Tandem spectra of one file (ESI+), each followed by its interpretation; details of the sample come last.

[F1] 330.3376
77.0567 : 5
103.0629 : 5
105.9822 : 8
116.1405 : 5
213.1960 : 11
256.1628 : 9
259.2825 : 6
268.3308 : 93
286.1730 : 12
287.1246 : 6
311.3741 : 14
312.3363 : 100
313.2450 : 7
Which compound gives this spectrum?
Ion formula probably C20H44NO2+. This scan alone may not settle the call. Much of the strong signal is not assigned to this ion. tR 16.2 min.

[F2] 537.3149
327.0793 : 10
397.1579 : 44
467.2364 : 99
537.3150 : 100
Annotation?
Ion formula probably C33H46O4P+. Likely class: Organic phosphoric acids and derivatives. Confidence 0.81. tR 16.1 min.
Candidates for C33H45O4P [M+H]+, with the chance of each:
tris[4-(2-methylbutan-2-yl)phenyl] phosphate, CCC(C)(C)c1ccc(OP(=O)(Oc2ccc(C(C)(C)CC)cc2)Oc2ccc(C(C)(C)CC)cc2)cc1 0.36
tris[2-(2-methylbutan-2-yl)phenyl] phosphate, CCC(C)(C)c1ccccc1OP(=O)(Oc1ccccc1C(C)(C)CC)Oc1ccccc1C(C)(C)CC 0.10
tris(2-pentylphenyl) phosphate, CCCCCc1ccccc1OP(=O)(Oc1ccccc1CCCCC)Oc1ccccc1CCCCC 0.04
tris(4-pentylphenyl) phosphate, CCCCCc1ccc(OP(=O)(Oc2ccc(CCCCC)cc2)Oc2ccc(CCCCC)cc2)cc1 0.04
other 0.46

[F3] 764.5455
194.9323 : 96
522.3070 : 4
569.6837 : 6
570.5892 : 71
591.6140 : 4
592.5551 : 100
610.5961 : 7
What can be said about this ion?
Ion formula probably C40H79NO10P+. This scan alone may not settle the call. tR 16.3 min.

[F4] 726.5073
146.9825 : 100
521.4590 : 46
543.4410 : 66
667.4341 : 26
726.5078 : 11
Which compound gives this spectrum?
Losses from the precursor: C3H9N to 667.4341. Ion C38H74NNaO8P+, likely [M+Na]+ of C38H74NO8P; structure open. Likely class: Glycerophospholipids. Confidence 0.87. tR 16.4 min.

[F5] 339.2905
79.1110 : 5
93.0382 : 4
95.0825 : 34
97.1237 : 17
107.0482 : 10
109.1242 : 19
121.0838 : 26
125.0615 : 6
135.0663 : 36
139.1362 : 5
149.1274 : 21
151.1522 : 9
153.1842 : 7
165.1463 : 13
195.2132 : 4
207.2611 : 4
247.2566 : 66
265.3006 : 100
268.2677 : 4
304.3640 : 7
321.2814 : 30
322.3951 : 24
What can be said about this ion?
Composition C21H39O3+; not identified further. This scan alone may not settle the call. Much of the strong signal is not assigned to this ion. tR 16.1 min.

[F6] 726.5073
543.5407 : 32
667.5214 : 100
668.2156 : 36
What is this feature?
Ion formula probably C38H74NNaO8P+. This scan alone may not settle the call. Much of the strong signal is not assigned to this ion. tR 16.4 min.

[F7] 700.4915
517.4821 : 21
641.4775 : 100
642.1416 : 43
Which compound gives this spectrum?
Ion formula probably C36H72NNaO8P+. Likely class: Glycerophospholipids. Confidence 0.76. tR 16.1 min.

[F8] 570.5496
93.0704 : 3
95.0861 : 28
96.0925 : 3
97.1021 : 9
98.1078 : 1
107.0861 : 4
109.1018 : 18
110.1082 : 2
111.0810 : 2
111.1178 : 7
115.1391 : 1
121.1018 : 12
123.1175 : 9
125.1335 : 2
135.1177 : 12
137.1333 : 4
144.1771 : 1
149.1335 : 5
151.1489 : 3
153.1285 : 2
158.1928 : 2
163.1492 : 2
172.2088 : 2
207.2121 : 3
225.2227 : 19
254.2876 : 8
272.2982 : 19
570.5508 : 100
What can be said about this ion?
By mass alone: 135.1177 C10H15+, 121.1018 C9H13+, 109.1018 C8H13+, 97.1021 C7H13+, 95.0861 C7H11+. tR 16.1 min.

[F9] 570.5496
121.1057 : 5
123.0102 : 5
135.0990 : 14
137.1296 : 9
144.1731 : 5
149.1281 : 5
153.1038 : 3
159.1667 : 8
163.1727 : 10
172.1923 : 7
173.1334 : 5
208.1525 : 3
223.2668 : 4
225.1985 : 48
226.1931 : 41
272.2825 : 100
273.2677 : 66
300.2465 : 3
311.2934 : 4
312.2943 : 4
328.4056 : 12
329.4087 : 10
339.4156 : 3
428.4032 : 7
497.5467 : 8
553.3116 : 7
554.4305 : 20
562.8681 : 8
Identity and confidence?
Ion formula probably C35H72NO4+. This scan alone may not settle the call. Much of the strong signal is not assigned to this ion. tR 16.5 min.

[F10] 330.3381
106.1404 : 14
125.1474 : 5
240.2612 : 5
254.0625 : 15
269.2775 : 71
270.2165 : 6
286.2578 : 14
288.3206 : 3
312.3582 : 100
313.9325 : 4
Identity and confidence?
Ion formula probably C20H44NO2+. Much of the strong signal is not assigned to this ion. tR 16.4 min.

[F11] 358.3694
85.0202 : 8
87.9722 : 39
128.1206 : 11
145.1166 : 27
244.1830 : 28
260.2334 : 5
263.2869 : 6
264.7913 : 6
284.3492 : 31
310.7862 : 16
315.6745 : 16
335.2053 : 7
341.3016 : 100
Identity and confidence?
Ion formula probably C22H48NO2+. Much of the strong signal is not assigned to this ion. tR 16.4 min.

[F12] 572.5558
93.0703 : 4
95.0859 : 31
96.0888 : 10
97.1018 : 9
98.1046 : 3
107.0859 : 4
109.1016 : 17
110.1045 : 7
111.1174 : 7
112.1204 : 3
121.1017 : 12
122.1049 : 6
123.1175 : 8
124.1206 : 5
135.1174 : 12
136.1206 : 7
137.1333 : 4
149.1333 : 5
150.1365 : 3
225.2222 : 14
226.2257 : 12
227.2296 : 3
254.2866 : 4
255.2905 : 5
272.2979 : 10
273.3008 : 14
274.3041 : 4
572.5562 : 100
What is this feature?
By mass alone: 135.1174 C10H15+, 121.1017 C9H13+, 109.1016 C8H13+, 97.1018 C7H13+, 95.0859 C7H11+. tR 16.3 min.

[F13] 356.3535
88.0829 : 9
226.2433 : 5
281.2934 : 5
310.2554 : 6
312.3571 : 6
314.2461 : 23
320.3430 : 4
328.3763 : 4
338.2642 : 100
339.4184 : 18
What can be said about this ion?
Ion formula probably C22H46NO2+. Much of the strong signal is not assigned to this ion. tR 16.3 min.

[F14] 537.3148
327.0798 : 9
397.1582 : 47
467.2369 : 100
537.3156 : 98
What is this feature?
Ion formula probably C33H46O4P+. Likely class: Organic phosphoric acids and derivatives. Confidence 0.81. tR 16.3 min.
Candidates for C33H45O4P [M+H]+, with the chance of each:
tris[4-(2-methylbutan-2-yl)phenyl] phosphate, CCC(C)(C)c1ccc(OP(=O)(Oc2ccc(C(C)(C)CC)cc2)Oc2ccc(C(C)(C)CC)cc2)cc1 0.36
tris[2-(2-methylbutan-2-yl)phenyl] phosphate, CCC(C)(C)c1ccccc1OP(=O)(Oc1ccccc1C(C)(C)CC)Oc1ccccc1C(C)(C)CC 0.10
tris(2-pentylphenyl) phosphate, CCCCCc1ccccc1OP(=O)(Oc1ccccc1CCCCC)Oc1ccccc1CCCCC 0.04
tris(4-pentylphenyl) phosphate, CCCCCc1ccc(OP(=O)(Oc2ccc(CCCCC)cc2)Oc2ccc(CCCCC)cc2)cc1 0.04
other 0.46

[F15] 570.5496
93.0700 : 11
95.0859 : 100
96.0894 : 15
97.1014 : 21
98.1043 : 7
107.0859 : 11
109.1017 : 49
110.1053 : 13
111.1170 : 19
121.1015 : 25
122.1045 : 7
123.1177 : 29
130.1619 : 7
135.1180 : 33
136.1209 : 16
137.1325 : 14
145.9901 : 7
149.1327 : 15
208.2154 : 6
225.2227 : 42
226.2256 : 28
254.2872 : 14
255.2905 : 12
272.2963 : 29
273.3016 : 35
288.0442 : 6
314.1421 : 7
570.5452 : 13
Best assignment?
Ion formula probably C35H72NO4+. This scan alone may not settle the call. Confidence 0.62. tR 16.5 min.

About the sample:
Species: Homo sapiens
Acquired on: LTQ Orbitrap Velos
Strain: HEK293T
Treatment: viral protein NSP5 C145A mutant plasmid
Time: 48 h
Material: cells
Dataset: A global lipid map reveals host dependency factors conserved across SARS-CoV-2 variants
Keywords: SARS-CoV-2, coronavirus, COVID-19, lipidomics, triacylglycerol, lipid droplets
Accession: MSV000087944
